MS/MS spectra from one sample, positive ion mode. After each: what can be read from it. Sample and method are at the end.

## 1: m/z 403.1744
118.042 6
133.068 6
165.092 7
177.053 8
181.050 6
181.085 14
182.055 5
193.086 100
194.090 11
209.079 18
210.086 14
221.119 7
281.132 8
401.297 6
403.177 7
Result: Best ion formula, uncertain: C22H27O7+. Another ion of the same compound would help confirm this. Estimated probability 0.69. RT = 5.4 min.
Peaks:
  181.050: C9H9O4+
  181.085: C10H13O3+
  193.086: C11H13O3+
  403.177: C22H27O7+ (precursor)

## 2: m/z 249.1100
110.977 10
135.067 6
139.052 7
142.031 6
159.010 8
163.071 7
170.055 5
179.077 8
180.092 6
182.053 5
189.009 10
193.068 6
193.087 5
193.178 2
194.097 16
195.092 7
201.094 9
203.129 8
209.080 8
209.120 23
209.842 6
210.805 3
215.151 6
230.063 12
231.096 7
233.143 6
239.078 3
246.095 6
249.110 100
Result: Best ion formula, uncertain: C12H18NaO4+. RT = 5.4 min

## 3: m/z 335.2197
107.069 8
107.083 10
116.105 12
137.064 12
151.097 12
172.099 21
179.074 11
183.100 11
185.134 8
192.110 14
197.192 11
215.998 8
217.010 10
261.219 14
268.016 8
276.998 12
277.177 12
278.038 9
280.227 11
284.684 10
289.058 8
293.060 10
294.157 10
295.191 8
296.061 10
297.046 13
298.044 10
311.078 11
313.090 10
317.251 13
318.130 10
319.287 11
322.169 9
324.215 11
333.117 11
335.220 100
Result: Best ion formula, uncertain: C18H32NaO4+. This scan alone may not settle the call. RT = 5.4 min

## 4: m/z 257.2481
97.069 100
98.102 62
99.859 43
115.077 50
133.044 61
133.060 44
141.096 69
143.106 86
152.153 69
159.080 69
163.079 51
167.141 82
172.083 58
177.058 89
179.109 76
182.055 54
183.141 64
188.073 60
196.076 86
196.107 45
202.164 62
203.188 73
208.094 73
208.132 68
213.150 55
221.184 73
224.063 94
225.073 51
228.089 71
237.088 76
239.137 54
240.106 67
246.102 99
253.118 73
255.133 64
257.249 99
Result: Best ion formula, uncertain: C16H33O2+. Some main peaks are unassigned, so the spectrum may be mixed. RT = 5.4 min

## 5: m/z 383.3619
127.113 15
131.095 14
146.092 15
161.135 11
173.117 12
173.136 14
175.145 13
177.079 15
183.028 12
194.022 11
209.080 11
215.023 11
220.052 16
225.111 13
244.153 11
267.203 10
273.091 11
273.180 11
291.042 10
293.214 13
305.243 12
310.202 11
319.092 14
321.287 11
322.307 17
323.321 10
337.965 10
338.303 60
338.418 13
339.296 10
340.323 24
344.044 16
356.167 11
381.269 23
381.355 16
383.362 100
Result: Losses from the precursor: C2H7N to 338.303. Low-mass fragments fit 146.092 C5H12N3O2+, 127.113 C8H15O+. RT = 5.4 min

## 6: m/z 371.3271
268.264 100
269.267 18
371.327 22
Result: Best ion formula, uncertain: C21H43N2O3+. Estimated probability 0.77. RT = 5.4 min.
Peaks:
  268.264: C17H34NO+
  371.327: C21H43N2O3+ (precursor)

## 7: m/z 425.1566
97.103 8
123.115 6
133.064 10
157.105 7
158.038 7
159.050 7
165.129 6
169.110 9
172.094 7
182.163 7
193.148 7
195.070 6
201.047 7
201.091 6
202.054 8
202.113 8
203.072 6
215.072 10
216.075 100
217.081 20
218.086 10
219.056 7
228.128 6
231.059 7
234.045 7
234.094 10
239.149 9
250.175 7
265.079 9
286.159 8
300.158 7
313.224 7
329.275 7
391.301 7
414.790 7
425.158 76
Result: Best ion formula, uncertain: C22H26NaO7+. Estimated probability 0.79. RT = 5.4 min.
Possible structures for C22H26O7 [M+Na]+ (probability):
  C=CCc1cc(OC)c(OC(C)C(O)c2cc(OC)c3c(c2)OCO3)c(OC)c1 0.13
  not listed 0.87
Peaks:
  133.064: C9H9O+
  201.091: C13H13O2+
  216.075: C11H13NaO3+•
  425.158: C22H26NaO7+ (precursor)

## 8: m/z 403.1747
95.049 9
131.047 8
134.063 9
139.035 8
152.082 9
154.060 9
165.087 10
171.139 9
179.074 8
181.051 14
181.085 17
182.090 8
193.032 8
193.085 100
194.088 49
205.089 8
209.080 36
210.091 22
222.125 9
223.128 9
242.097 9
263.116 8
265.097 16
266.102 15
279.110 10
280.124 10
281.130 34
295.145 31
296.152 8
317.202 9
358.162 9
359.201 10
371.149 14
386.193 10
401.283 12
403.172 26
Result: Composition C22H27O7+; not identified further. This scan alone may not settle the call. RT = 5.4 min

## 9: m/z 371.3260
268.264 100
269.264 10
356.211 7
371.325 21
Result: Best ion formula, uncertain: C21H43N2O3+. This scan alone may not settle the call. Estimated probability 0.86. RT = 5.5 min.
Peaks:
  268.264: C17H34NO+
  371.325: C21H43N2O3+ (precursor)

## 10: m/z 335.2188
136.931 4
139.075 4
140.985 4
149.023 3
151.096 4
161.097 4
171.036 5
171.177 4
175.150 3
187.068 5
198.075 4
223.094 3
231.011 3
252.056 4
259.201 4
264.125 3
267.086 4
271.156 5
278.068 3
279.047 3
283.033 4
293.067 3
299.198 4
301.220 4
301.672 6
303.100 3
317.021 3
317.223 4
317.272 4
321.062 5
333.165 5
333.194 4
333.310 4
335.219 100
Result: Best ion formula, uncertain: C18H32NaO4+. This scan alone may not settle the call. RT = 5.5 min

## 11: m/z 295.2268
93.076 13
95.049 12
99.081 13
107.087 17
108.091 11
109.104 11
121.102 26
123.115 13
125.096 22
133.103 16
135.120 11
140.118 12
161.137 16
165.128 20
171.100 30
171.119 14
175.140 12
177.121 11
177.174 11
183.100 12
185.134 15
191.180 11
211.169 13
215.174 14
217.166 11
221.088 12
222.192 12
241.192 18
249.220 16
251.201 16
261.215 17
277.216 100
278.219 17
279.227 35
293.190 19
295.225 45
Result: Composition C18H31O3+; not identified further. RT = 5.5 min

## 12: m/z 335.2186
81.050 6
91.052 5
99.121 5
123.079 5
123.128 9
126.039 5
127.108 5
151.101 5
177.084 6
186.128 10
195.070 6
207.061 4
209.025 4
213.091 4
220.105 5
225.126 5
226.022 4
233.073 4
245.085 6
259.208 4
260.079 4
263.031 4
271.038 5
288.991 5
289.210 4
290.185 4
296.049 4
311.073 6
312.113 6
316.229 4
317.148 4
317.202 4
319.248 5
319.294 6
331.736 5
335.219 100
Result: Best ion formula, uncertain: C18H32NaO4+. This scan alone may not settle the call. RT = 5.5 min

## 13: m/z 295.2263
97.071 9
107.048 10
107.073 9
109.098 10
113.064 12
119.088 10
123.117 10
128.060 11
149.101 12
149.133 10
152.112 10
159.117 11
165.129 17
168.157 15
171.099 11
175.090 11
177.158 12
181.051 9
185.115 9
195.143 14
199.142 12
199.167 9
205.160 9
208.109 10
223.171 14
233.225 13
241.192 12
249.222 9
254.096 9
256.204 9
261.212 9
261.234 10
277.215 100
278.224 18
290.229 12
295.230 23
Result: Composition C18H31O3+; not identified further. RT = 5.5 min

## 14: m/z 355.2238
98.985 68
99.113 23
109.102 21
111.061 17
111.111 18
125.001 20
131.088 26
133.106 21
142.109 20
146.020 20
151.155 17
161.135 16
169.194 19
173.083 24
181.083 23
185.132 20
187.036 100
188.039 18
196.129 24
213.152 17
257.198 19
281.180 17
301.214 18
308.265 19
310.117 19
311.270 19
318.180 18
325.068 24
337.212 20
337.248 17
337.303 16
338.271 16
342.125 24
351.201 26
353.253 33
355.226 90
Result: Losses from the precursor: H2O to 337.212. Low-mass fragments fit 169.194 C12H25+. RT = 5.5 min

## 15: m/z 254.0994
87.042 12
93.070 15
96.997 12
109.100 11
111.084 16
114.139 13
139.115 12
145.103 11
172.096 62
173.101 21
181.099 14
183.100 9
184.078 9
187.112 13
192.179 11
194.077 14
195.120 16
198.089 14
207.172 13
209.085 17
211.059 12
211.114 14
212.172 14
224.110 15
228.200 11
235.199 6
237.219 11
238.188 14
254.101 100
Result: Losses from the precursor: C2H4O2 to 194.077. Low-mass fragments fit 93.070 C7H9+. RT = 5.5 min

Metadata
Organism: Homo sapiens
Instrument: maXis
Preparation in this study: Swab samples extracted and analysed by LC-MS/MS on a maXis QTOF instrument; samples run in 96-well plates.
Material: skin of right hand
Title: Amazon skin and environmental samples
